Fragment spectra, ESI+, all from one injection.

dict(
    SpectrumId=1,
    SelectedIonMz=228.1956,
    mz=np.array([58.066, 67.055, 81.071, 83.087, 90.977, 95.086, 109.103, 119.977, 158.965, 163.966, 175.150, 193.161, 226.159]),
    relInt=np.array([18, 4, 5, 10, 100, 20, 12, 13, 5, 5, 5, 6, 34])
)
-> Ion formula C13H26NO2+; adduct and structure open. Much of the strong signal is not assigned to this ion. Elutes at 678 s.

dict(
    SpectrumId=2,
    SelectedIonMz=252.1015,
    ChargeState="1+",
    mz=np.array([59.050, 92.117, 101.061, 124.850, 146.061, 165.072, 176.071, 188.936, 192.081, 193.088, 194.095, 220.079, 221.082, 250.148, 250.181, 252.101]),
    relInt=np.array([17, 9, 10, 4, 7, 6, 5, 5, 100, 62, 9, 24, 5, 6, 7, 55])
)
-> Tentatively methyl benzo[b][1]benzazepine-11-carboxylate, COC(=O)N1c2ccccc2C=Cc2ccccc21 (C16H13NO2, [M+H]+). (p = 0.58). Elutes at 679 s.
Assigned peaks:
m/z 252.101 C16H14NO2+ (precursor)
m/z 192.081 C14H10N+ (C2H4O2 lost)
m/z 176.071 C10H10NO2+ (C6H4 lost)
m/z 165.072 C13H9+ (C3H5NO2 lost)
m/z 146.061 C9H8NO+
m/z 59.050 C3H7O+
Candidates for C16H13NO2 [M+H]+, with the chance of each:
methyl benzo[b][1]benzazepine-11-carboxylate, COC(=O)N1c2ccccc2C=Cc2ccccc21 (58%)
other (42%)

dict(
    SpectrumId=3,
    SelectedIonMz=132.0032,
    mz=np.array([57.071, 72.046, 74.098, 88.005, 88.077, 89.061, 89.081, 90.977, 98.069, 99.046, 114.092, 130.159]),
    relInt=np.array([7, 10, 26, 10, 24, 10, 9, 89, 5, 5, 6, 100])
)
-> Formula: undetermined. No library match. Elutes at 678 s.

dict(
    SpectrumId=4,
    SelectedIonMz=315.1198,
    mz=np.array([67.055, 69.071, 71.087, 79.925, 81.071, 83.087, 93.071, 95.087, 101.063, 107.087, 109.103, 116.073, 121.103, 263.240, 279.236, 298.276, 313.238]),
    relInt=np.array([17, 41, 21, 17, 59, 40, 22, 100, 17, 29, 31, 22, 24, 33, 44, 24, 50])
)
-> By mass alone: 121.103 C9H13+, 116.073 C5H10NO2+, 109.103 C8H13+, 107.087 C8H11+, 95.087 C7H11+, 93.071 C7H9+, 83.087 C6H11+, 81.071 C6H9+, 71.087 C5H11+, 69.071 C5H9+, 67.055 C5H7+. Formula: undetermined. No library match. Elutes at 682 s.

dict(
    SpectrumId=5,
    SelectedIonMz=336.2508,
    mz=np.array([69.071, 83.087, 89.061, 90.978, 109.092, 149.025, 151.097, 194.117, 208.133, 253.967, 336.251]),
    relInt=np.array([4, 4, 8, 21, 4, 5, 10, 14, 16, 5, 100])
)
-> Tentative composition C18H35NNaO3+. (p = 0.51). Elutes at 685 s.
Assigned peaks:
m/z 336.251 C18H35NNaO3+ (precursor)
m/z 208.133 C10H19NNaO2+
m/z 194.117 C9H17NNaO2+
m/z 83.087 C6H11+
m/z 69.071 C5H9+
Candidates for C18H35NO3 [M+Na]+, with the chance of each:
N-palmitoylglycine, CCCCCCCCCCCCCCCC(=O)NCC(=O)O (25%)
9-(nonanoylamino)nonanoic Acid, CCCCCCCCC(=O)NCCCCCCCCC(=O)O (6%)
other (69%)

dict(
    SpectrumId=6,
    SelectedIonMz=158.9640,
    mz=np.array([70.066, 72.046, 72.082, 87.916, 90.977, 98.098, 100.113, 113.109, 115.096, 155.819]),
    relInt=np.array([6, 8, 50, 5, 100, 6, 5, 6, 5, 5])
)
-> Formula: undetermined. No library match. Elutes at 678 s.

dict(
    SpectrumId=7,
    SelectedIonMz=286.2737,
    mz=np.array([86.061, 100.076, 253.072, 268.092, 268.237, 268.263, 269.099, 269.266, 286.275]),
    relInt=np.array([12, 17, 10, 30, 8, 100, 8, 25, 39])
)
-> Ion formula C17H36NO2+; adduct and structure open. This scan alone may not settle the call. (p = 0.92). Elutes at 684 s.
Assigned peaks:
m/z 286.275 C17H36NO2+ (precursor)
m/z 268.263 C17H34NO+ (H2O lost)
m/z 100.076 C5H10NO+
m/z 86.061 C4H8NO+

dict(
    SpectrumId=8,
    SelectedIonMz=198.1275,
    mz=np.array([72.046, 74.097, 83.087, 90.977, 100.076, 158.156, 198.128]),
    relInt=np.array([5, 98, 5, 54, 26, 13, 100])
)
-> By mass alone: 74.097 C4H12N+. Formula: undetermined. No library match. Elutes at 674 s.

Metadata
Species named by the depositors: Law enforcement seizures, Powder
Preparation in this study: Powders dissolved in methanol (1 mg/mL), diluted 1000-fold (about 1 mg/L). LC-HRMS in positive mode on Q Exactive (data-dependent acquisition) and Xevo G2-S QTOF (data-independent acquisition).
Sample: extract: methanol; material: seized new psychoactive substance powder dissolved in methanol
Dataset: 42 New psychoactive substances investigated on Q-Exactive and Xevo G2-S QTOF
